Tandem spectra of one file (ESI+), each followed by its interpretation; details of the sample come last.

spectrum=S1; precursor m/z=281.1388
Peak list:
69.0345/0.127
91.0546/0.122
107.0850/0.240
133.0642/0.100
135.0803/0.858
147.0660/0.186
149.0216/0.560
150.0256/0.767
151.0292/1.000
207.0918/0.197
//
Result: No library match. No formula scored well. Precursor loses C6H10O4 to 135.0803. Fragments with one fitting formula: 107.0850 C8H11+, 91.0546 C7H7+. It comes off at 0.5 min.

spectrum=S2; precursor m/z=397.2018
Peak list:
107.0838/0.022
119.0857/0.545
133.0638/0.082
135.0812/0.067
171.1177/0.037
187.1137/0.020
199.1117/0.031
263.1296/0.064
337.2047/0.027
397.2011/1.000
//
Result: Ion formula C24H29O5+; adduct and structure open. A better scan would help confirm this. (p = 0.94). It comes off at 0.8 min.
Annotated peaks: 397.2011: C24H29O5+ precursor; 199.1117: C14H15O+; 135.0812: C9H11O+; 133.0638: C9H9O+; 119.0857: C9H11+
Structure candidates for C24H30O6 [M+H-H2O]+, most likely first: Dimethyldibenzylidene sorbitol, Cc1ccc(C2OC3COC(c4ccc(C)c(C)c4)OC3C(C(O)CO)O2)cc1C, p=17%; Cc1ccc(C)c(C2OC3COC(c4cc(C)ccc4C)OC3C(C(O)CO)O2)c1, p=6%; other, p=77%

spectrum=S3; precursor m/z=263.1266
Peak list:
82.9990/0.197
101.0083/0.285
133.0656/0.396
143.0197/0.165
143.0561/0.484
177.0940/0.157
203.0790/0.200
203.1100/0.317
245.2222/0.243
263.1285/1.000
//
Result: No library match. No formula scored well. It comes off at 0.9 min.

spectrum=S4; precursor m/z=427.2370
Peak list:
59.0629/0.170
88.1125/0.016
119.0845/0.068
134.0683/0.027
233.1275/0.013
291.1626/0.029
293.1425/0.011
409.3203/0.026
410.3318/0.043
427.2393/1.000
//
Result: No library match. No formula scored well. Fragments with one fitting formula: 119.0845 C9H11+, 88.1125 C5H14N+. It comes off at 1.1 min.

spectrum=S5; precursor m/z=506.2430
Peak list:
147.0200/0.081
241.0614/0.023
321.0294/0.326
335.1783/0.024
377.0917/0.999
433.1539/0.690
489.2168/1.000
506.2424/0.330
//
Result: Likely formula C23H38O7P2 ([M+NH4]+, ion C23H42NO7P2+). (p = 0.81). It comes off at 2.0 min.
Annotated peaks: 506.2424: C23H42NO7P2+ precursor; 489.2168: C23H39O7P2+ (NH3 lost); 433.1539: C19H31O7P2+ (C4H11N lost); 377.0917: C15H23O7P2+; 321.0294: C11H15O7P2+; 147.0200: C5H8O3P+
Structure candidates for C23H38O7P2 [M+NH4]+, most likely first: CC(C)(C)c1cc(C(C)(C)C)c(OP2OCC3(CO2)COP(=O)(O)OC3)c(C(C)(C)C)c1 (in silico), p=18%; other, p=82%

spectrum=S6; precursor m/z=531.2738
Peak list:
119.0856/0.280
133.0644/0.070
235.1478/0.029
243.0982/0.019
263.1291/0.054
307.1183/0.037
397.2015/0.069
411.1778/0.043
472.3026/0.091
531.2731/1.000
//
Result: Best ion formula, uncertain: C33H39O6+. Another ion of the same compound would help confirm this. (p = 0.71). It comes off at 2.3 min.
Annotated peaks: 531.2731: C33H39O6+ precursor; 411.1778: C24H27O6+; 397.2015: C24H29O5+; 307.1183: C16H19O6+; 235.1478: C18H19+; 133.0644: C9H9O+; 119.0856: C9H11+

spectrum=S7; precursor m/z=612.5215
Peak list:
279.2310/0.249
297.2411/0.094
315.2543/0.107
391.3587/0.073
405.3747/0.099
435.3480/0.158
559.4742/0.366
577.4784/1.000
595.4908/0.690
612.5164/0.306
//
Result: Likely formula C36H66O6 ([M+NH4]+, ion C36H70NO6+). (p = 0.86). It comes off at 2.5 min.
Annotated peaks: 612.5164: C36H70NO6+ precursor; 595.4908: C36H67O6+ (NH3 lost); 559.4742: C36H63O4+ (2 H2O + NH3 lost); 391.3587: C26H47O2+; 315.2543: C18H35O4+; 297.2411: C18H33O3+; 279.2310: C18H31O2+

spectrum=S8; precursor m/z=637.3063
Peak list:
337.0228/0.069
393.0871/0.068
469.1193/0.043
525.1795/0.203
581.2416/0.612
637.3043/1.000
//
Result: Best ion formula, uncertain: C33H51O8P2+. Another ion of the same compound would help confirm this. (p = 0.74). It comes off at 2.6 min.
Annotated peaks: 637.3043: C33H51O8P2+ precursor; 581.2416: C29H43O8P2+ (C4H8 lost); 525.1795: C25H35O8P2+; 469.1193: C21H27O8P2+; 393.0871: C15H23O8P2+; 337.0228: C11H15O8P2+

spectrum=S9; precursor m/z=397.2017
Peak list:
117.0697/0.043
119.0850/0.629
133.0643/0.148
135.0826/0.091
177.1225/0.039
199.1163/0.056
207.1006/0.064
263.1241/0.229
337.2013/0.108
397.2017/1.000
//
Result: Ion formula C24H29O5+; adduct and structure open. (p = 0.94). It comes off at 2.6 min.
Annotated peaks: 397.2017: C24H29O5+ precursor; 207.1006: C12H15O3+; 133.0643: C9H9O+; 119.0850: C9H11+; 117.0697: C9H9+
Structure candidates for C24H30O6 [M+H-H2O]+, most likely first: Dimethyldibenzylidene sorbitol, Cc1ccc(C2OC3COC(c4ccc(C)c(C)c4)OC3C(C(O)CO)O2)cc1C, p=21%; Cc1ccc(C)c(C2OC3COC(c4cc(C)ccc4C)OC3C(C(O)CO)O2)c1, p=4%; other, p=75%

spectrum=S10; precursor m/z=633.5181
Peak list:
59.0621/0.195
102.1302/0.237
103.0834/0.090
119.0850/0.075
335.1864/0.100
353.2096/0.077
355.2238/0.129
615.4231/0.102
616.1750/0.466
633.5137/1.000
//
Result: Best ion formula, uncertain: C38H69N2O5+. Another ion of the same compound would help confirm this. It comes off at 2.6 min.

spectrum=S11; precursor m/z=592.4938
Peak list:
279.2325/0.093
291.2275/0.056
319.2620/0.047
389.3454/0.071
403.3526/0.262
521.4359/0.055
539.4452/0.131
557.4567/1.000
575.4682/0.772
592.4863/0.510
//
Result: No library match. No formula scored well. Precursor loses NH3 to 575.4682, H2O + NH3 to 557.4567. It comes off at 2.7 min.

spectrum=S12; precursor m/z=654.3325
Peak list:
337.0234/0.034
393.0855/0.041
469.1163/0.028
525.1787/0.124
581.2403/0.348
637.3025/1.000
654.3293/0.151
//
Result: [M+NH4]+ of C33H50O8P2; best candidate, uncertain: CC(C)(C)c1ccc(OP2(=O)OCC3(CO2)COP(=O)(Oc2ccc(C(C)(C)C)cc2C(C)(C)C)OC3)c(C(C)(C)C)c1. (p = 0.63). It comes off at 2.7 min.
Annotated peaks: 654.3293: C33H54NO8P2+ precursor; 637.3025: C33H51O8P2+ (NH3 lost); 581.2403: C29H43O8P2+ (C4H11N lost); 525.1787: C25H35O8P2+; 393.0855: C15H23O8P2+
Structure candidates for C33H50O8P2 [M+NH4]+, most likely first: CC(C)(C)c1ccc(OP2(=O)OCC3(CO2)COP(=O)(Oc2ccc(C(C)(C)C)cc2C(C)(C)C)OC3)c(C(C)(C)C)c1, p=63%; other, p=37%

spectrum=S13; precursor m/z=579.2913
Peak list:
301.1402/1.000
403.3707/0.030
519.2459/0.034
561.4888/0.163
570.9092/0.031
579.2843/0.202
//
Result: Best ion formula, uncertain: C32H44NaO8+. A better scan would help confirm this. (p = 0.76). It comes off at 2.8 min.
Annotated peaks: 301.1402: C16H22NaO4+

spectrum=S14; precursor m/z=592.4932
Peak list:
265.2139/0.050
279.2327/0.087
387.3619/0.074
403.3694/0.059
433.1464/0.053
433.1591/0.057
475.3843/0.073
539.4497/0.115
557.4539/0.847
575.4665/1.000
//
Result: Likely formula C36H62O5 ([M+NH4]+, ion C36H66NO5+). (p = 0.89). It comes off at 2.9 min.
Annotated peaks: 575.4665: C36H63O5+ (NH3 lost); 557.4539: C36H61O4+ (H2O + NH3 lost); 387.3619: C27H47O+; 279.2327: C18H31O2+

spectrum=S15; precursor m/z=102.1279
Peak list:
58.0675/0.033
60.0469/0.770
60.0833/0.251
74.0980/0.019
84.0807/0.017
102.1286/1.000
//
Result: Best ion formula, uncertain: C6H16N+. It comes off at 3.0 min.

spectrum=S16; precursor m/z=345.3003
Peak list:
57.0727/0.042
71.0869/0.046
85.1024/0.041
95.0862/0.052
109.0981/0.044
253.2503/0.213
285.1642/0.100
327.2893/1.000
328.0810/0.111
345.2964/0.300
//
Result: Tentatively the lipid MG 17:0 (C20H40O4, [M+H]+). A better scan would help confirm this. (p = 0.52). It comes off at 3.1 min.
Annotated peaks: 345.2964: C20H41O4+ precursor; 327.2893: C20H39O3+ (H2O lost); 95.0862: C7H11+

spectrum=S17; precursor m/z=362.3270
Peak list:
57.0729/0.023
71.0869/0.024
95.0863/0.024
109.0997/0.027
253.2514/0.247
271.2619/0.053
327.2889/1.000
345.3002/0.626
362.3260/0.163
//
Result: Likely the lipid MG 17:0 (C20H40O4, [M+NH4]+). (p = 0.83). It comes off at 3.1 min.
Annotated peaks: 362.3260: C20H44NO4+ precursor; 345.3002: C20H41O4+ (NH3 lost); 327.2889: C20H39O3+ (H2O + NH3 lost); 271.2619: C17H35O2+ (C3H9NO2 lost); 253.2514: C17H33O+

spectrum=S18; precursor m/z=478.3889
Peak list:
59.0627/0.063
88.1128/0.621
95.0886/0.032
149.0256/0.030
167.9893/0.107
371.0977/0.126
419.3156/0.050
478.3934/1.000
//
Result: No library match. Candidate ion formulas, none certain: C29H52NO4+ 0.54. The first would be C29H51NO4 as [M+H]+. Assuming C29H52NO4+: fragments: 419.3156 C26H43O4+, 88.1128 C5H14N+. It comes off at 3.1 min.

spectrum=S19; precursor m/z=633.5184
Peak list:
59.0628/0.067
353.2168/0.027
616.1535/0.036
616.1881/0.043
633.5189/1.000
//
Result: Best ion formula, uncertain: C38H69N2O5+. Another ion of the same compound would help confirm this. It comes off at 3.1 min.

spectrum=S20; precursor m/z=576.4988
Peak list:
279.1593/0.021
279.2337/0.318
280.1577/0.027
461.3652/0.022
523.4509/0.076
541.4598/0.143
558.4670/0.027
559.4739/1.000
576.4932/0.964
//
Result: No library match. No formula scored well. Precursor loses NH3 to 559.4739, H2O + NH3 to 541.4598. It comes off at 3.8 min.

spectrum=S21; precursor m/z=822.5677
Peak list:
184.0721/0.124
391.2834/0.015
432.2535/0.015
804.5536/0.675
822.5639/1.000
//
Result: Likely formula C46H80NO9P ([M+H]+, ion C46H81NO9P+). Likely class: Glycerophospholipids. (p = 0.95). It comes off at 3.9 min.
Annotated peaks: 822.5639: C46H81NO9P+ precursor; 804.5536: C46H79NO8P+ (H2O lost); 184.0721: C5H15NO4P+

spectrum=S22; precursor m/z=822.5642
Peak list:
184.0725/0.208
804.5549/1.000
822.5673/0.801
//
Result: Likely the lipid PC 38:6;O (C46H80NO9P, [M+H]+). (p = 0.82). It comes off at 4.2 min.
Annotated peaks: 822.5673: C46H81NO9P+ precursor; 804.5549: C46H79NO8P+ (H2O lost); 184.0725: C5H15NO4P+

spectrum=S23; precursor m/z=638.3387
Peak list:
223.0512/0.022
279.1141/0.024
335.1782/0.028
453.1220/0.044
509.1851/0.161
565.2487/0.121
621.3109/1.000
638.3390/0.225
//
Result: Best ion formula, uncertain: C33H54NO7P2+. (p = 0.59). It comes off at 4.6 min.
Annotated peaks: 638.3390: C33H54NO7P2+ precursor; 621.3109: C33H51O7P2+ (NH3 lost); 565.2487: C29H43O7P2+ (C4H11N lost); 509.1851: C25H35O7P2+; 453.1220: C21H27O7P2+
Structure candidates for C33H50O7P2 [M+NH4]+, most likely first: CC(C)(C)c1ccc(OP2OCC3(CO2)COP(=O)(Oc2ccc(C(C)(C)C)cc2C(C)(C)C)OC3)c(C(C)(C)C)c1, p=39%; other, p=61%

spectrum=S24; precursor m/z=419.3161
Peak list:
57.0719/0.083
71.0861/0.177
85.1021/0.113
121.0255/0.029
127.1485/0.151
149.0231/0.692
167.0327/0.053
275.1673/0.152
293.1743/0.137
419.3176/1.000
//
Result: Likely formula C26H42O4 ([M+H]+, ion C26H43O4+). A better scan would help confirm this. (p = 0.80). It comes off at 4.6 min.
Annotated peaks: 419.3176: C26H43O4+ precursor; 293.1743: C17H25O4+; 167.0327: C8H7O4+; 149.0231: C8H5O3+; 127.1485: C9H19+; 85.1021: C6H13+; 71.0861: C5H11+
Structure candidates for C26H42O4 [M+H]+, most likely first: Diisononyl phthalate, CC(C)CCCCCCOC(=O)c1ccccc1C(=O)OCCCCCCC(C)C, p=6%; Bis(3,5,5-trimethylhexyl) phthalate, CC(CCOC(=O)c1ccccc1C(=O)OCCC(C)CC(C)(C)C)CC(C)(C)C, p=4%; bis(4,6-dimethylheptyl) benzene-1,2-dicarboxylate, CC(C)CC(C)CCCOC(=O)c1ccccc1C(=O)OCCCC(C)CC(C)C, p=4%; bis(4,5-dimethylheptyl) benzene-1,2-dicarboxylate, CCC(C)C(C)CCCOC(=O)c1ccccc1C(=O)OCCCC(C)C(C)CC, p=3%; other, p=83%

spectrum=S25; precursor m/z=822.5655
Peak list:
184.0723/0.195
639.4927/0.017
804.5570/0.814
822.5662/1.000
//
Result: Likely the lipid PC 38:6;O (C46H80NO9P, [M+H]+). (p = 0.83). It comes off at 4.7 min.
Annotated peaks: 822.5662: C46H81NO9P+ precursor; 804.5570: C46H79NO8P+ (H2O lost); 184.0723: C5H15NO4P+

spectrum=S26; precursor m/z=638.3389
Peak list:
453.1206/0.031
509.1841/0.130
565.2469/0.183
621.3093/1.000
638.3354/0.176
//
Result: Best ion formula, uncertain: C33H54NO7P2+. (p = 0.59). It comes off at 4.9 min.
Annotated peaks: 638.3354: C33H54NO7P2+ precursor; 621.3093: C33H51O7P2+ (NH3 lost); 565.2469: C29H43O7P2+ (C4H11N lost); 509.1841: C25H35O7P2+
Structure candidates for C33H50O7P2 [M+NH4]+, most likely first: CC(C)(C)c1ccc(OP2OCC3(CO2)COP(=O)(Oc2ccc(C(C)(C)C)cc2C(C)(C)C)OC3)c(C(C)(C)C)c1, p=39%; other, p=61%

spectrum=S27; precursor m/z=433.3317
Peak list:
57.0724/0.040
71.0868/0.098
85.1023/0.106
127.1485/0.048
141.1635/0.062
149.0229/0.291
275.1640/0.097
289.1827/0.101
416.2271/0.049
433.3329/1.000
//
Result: Likely formula C27H44O4 ([M+H]+, ion C27H45O4+). A better scan would help confirm this. (p = 0.92). It comes off at 5.1 min.
Annotated peaks: 433.3329: C27H45O4+ precursor; 275.1640: C17H23O3+; 149.0229: C8H5O3+; 141.1635: C10H21+; 127.1485: C9H19+
Structure candidates for C27H44O4 [M+H]+, most likely first: 2-O-decyl 1-O-nonyl benzene-1,2-dicarboxylate, CCCCCCCCCCOC(=O)c1ccccc1C(=O)OCCCCCCCCC, p=13%; other, p=87%

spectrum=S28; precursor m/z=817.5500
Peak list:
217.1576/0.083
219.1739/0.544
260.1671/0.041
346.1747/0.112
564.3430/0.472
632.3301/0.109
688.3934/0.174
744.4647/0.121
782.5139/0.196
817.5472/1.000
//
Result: Likely formula C48H69N3O7 ([M+NH4]+, ion C48H73N4O7+). Likely class: Benzene and substituted derivatives. (p = 0.74). It comes off at 5.3 min.
Annotated peaks: 817.5472: C48H73N4O7+ precursor; 688.3934: C40H54N3O7+; 632.3301: C36H46N3O7+; 564.3430: C33H46N3O5+; 346.1747: C18H24N3O4+; 219.1739: C15H23O+; 217.1576: C15H21O+
Structure candidates for C48H69N3O7 [M+NH4]+, most likely first: CC(C)(C)c1cc(Cn2c(=O)n(Cc3cc(C(C)(C)C)c(O)c(C(C)(C)C)c3)c(=O)n(C(O)c3cc(C(C)(C)C)c(O)c(C(C)(C)C)c3)c2=O)cc(C(C)(C)C)c1O (in silico), p=12%; CC(C)(C)c1cc(Cn2c(=O)n(Cc3cc(C(C)(C)C)c(O)c(C(C)(C)C)c3)c(=O)n(Cc3cc(C(C)(C)C)c(O)c(C(C)(C)CO)c3)c2=O)cc(C(C)(C)C)c1O (in silico), p=4%; other, p=84%

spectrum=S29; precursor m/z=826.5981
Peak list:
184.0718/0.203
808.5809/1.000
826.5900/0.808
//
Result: Likely formula C46H84NO9P ([M+H]+, ion C46H85NO9P+). (p = 0.84). It comes off at 5.3 min.
Annotated peaks: 826.5900: C46H85NO9P+ precursor; 808.5809: C46H83NO8P+ (H2O lost); 184.0718: C9H12O4+•

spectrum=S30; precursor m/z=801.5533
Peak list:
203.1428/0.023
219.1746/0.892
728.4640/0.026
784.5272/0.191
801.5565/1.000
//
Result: [M+NH4]+ of C48H69N3O6; best candidate, uncertain: Irganox 3114, CC(C)(C)c1cc(Cn2c(=O)n(Cc3cc(C(C)(C)C)c(O)c(C(C)(C)C)c3)c(=O)n(Cc3cc(C(C)(C)C)c(O)c(C(C)(C)C)c3)c2=O)cc(C(C)(C)C)c1O. Likely class: Benzene and substituted derivatives. (p = 0.65). It comes off at 5.7 min.
Annotated peaks: 801.5565: C48H73N4O6+ precursor; 784.5272: C48H70N3O6+ (NH3 lost); 219.1746: C15H23O+
Structure candidates for C48H69N3O6 [M+NH4]+, most likely first: Irganox 3114, CC(C)(C)c1cc(Cn2c(=O)n(Cc3cc(C(C)(C)C)c(O)c(C(C)(C)C)c3)c(=O)n(Cc3cc(C(C)(C)C)c(O)c(C(C)(C)C)c3)c2=O)cc(C(C)(C)C)c1O, p=65%; other, p=35%

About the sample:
Study design: Plasma from patients in an intensive weight management clinic was profiled by untargeted metabolomics. Patients differed in glycemic status (normoglycemic, pre-diabetic, diabetic) and in the presence of neuropathy. The design supports comparing these groups.
This injection: run type: pooled QC; method: reversed-phase LC-MS QTOF positive mode
Dataset: Metabolomics Workbench ST000744 - GNPS - Metabolomics of intensive weight management clinic (IWMC) weight loss
Tags: Metabolomics Workbench, ST000744, MS analysis
Repository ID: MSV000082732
